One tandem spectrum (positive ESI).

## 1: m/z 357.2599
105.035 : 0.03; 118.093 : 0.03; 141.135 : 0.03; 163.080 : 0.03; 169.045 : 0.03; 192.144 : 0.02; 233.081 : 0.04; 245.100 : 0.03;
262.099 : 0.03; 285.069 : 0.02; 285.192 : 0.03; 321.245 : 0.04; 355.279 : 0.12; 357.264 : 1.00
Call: Best ion formula, uncertain: C20H37O5+. A better scan would help confirm this. Retention time: 5.8 min.

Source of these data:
Species: Homo sapiens
MS platform: maXis
Preparation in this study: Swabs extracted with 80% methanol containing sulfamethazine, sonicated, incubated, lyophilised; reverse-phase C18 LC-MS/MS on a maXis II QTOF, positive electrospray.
Extract: 80% methanol
Clinical group: deceased
Treatment: decomposition of donor body outdoors
Material: skin swab
Method: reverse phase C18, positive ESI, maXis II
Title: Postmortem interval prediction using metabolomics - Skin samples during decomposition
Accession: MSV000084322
